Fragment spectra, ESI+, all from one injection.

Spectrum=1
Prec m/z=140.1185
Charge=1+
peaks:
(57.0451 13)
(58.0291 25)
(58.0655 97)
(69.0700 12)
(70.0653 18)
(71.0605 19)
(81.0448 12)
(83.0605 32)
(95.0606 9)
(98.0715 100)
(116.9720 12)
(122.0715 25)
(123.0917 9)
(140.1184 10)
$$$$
C7H14N3+; most likely C7H13N3 as [M+H]+. No structure assigned. Confidence 0.87. It comes off at 9.8 min.
Assigned peaks: 57.0451 = C2H5N2+ loss of C5H9N; 58.0655 = C3H8N+ loss of C4H6N2; 69.0700 = C5H9+ loss of C2H5N3; 70.0653 = C4H8N+ loss of C3H6N2; 71.0605 = C3H7N2+ loss of C4H7N; 81.0448 = C4H5N2+ loss of C3H9N; 83.0605 = C4H7N2+ loss of C3H7N; 95.0606 = C5H7N2+ loss of C2H7N; 98.0715 = C4H8N3+ loss of C3H6; 123.0917 = C7H11N2+ loss of NH3; 140.1184 = precursor

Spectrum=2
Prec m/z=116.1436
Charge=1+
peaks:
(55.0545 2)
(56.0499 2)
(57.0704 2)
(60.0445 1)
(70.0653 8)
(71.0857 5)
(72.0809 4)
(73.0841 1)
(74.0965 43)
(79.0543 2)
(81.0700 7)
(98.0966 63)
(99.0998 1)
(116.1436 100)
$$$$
C7H18N+; most likely C7H17N as [M+H]+. No structure assigned. It comes off at 9.9 min.

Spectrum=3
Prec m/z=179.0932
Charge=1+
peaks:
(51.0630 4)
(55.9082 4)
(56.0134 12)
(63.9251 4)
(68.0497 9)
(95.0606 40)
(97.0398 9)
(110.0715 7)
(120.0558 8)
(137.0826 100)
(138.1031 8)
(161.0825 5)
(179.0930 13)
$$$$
C8H11N4O+; most likely C8H10N4O as [M+H]+. No structure assigned. Confidence 0.90. It comes off at 9.7 min.
Assigned peaks: 56.0134 = C2H2NO+; 68.0497 = C4H6N+; 95.0606 = C5H7N2+ loss of C3H4N2O; 97.0398 = C4H5N2O+ loss of C4H6N2; 110.0715 = C5H8N3+ loss of C3H3NO; 120.0558 = C6H6N3+ loss of C2H5NO; 137.0826 = C6H9N4+ loss of C2H2O; 161.0825 = C8H9N4+ loss of H2O; 179.0930 = precursor

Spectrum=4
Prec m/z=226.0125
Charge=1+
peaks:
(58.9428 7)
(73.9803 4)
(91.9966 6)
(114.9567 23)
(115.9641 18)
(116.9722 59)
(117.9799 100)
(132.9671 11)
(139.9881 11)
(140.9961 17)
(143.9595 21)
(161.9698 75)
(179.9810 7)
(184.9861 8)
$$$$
Reads as inorganic or metal-containing ion. Confidence 0.80. It comes off at 10.0 min.

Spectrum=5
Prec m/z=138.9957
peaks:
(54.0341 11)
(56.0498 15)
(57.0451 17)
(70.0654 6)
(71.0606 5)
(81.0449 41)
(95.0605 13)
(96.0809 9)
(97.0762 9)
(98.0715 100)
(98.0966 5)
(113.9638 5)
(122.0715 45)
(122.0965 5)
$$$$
Reads as iron adduct ion (FeC4H7N2+). This scan alone may not settle the call. Confidence 0.87. It comes off at 9.5 min.

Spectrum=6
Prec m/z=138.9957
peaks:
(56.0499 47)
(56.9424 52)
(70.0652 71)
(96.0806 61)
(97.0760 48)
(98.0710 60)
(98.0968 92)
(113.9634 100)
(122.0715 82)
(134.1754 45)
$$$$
Reads as inorganic or metal-containing ion. This scan alone may not settle the call. Confidence 0.74. It comes off at 10.0 min.

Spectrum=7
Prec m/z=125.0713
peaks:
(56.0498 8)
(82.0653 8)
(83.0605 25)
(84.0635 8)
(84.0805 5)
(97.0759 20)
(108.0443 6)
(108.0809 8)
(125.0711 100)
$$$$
C6H9N2O+; most likely C6H8N2O as [M+H]+. No structure assigned. Confidence 0.75. It comes off at 9.8 min.
Assigned peaks: 56.0498 = C3H6N+ loss of C3H3NO; 82.0653 = C5H8N+ loss of HNCO; 83.0605 = C4H7N2+ loss of C2H2O; 97.0759 = C5H9N2+ loss of CO; 108.0443 = C6H6NO+ loss of NH3; 125.0711 = precursor

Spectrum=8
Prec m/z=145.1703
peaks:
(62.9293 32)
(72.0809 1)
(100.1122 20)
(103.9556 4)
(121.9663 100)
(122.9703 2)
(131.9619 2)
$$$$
C8H21N2+; most likely C8H20N2 as [M+H]+. No structure assigned. Some main peaks are unassigned, so the spectrum may be mixed. It comes off at 9.7 min.

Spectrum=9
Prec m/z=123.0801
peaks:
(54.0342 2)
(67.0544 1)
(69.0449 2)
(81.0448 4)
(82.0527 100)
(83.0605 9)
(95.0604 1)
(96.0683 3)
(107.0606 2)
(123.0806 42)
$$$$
Best ion formula, uncertain: C8H11O+. This scan alone may not settle the call. Some main peaks are unassigned, so the spectrum may be mixed. It comes off at 9.9 min.

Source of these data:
Species: Mus musculus
MS platform: Q Exactive
Study: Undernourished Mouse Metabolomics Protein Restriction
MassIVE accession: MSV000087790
